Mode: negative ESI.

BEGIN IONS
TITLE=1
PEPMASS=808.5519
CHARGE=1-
720.085 2
701.334 3
349.276 100 C22H37O3-
330.254 3
329.251 4
303.233 7 C20H31O2-
283.264 15
279.233 60 C18H31O2-
256.237 2
255.234 7 C16H31O2-
196.038 2
152.995 10
140.011 5
122.001 2
114.066 2
78.958 11
60.936 5
END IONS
Likely the lipid PE 40:5;O (C45H80NO9P, [M-H]-). (p = 0.85). tR 610 s.

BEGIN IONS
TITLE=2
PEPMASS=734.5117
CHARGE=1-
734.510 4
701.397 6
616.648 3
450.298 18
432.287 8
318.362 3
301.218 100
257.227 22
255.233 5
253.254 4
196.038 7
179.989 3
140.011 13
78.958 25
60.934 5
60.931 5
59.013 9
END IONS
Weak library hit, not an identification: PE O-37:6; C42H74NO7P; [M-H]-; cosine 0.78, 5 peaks. tR 610 s.

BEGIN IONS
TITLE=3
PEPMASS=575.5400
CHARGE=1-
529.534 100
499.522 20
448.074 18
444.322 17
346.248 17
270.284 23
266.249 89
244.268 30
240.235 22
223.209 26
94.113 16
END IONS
Ranked ion formulas (unconfirmed): C33H71N2O5- 0.28. Mass differences fit CH2O2 to 529.534. tR 612 s.

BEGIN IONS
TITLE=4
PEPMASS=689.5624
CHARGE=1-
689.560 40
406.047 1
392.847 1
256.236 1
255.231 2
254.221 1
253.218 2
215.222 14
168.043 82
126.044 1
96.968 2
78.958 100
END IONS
Tentative composition C38H78N2O6P-. tR 615 s.

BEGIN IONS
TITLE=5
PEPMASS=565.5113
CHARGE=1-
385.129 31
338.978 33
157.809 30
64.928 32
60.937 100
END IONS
Reads as inorganic or metal-containing ion. (p = 0.65). tR 615 s.

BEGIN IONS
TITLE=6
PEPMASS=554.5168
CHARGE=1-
554.516 46 precursor
536.504 5
518.492 12
465.790 5
346.986 5
310.276 68 C19H36NO2-
298.276 100 C18H36NO2-
296.260 51 C18H34NO2-
280.265 26 C18H34NO-
268.265 10 C17H34NO-
267.233 83 C17H31O2-
255.233 77 C16H31O2-
254.250 37 C16H32NO-
239.238 5 C16H31O-
237.223 13 C16H29O-
225.222 12
206.057 5
60.936 8
END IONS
Tentatively the lipid Cer 34:0;O3 (C34H69NO4, [M-H]-). (p = 0.60). tR 615 s.

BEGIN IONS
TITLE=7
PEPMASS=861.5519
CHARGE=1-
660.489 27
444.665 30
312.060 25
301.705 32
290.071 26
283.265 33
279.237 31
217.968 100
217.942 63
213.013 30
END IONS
Tentative composition C45H82O13P-. Much of the strong signal is not assigned to this ion. The spectrum may be mixed. tR 616 s.

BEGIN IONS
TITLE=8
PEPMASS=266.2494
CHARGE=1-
266.249 100 precursor
239.238 9 C16H31O- loss of HCN
223.207 7 C15H27O- loss of C2H5N
217.946 2
96.959 5
57.034 4
END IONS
Tentative composition C17H32NO-. (p = 0.79). tR 616 s.
Ranked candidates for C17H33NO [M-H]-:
- CCCCCCCCCCCCCCCC(O)C#N (in silico) (0.11)
- N-ethenylpentadecanamide, C=CNC(=O)CCCCCCCCCCCCCC (0.04)
- CCCCCCCCCCCCCCC(=O)C=CN (in silico) (0.03)
- something else (0.82)

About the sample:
Organism: Danio rerio
MS platform: Thermo Q Exactive HF-X Orbitrap
Study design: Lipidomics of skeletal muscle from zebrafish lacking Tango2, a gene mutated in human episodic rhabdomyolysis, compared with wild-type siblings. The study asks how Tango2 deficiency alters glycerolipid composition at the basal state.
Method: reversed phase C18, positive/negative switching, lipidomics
Genotype: wild type
Time: 4 weeks
Material: muscle
Sample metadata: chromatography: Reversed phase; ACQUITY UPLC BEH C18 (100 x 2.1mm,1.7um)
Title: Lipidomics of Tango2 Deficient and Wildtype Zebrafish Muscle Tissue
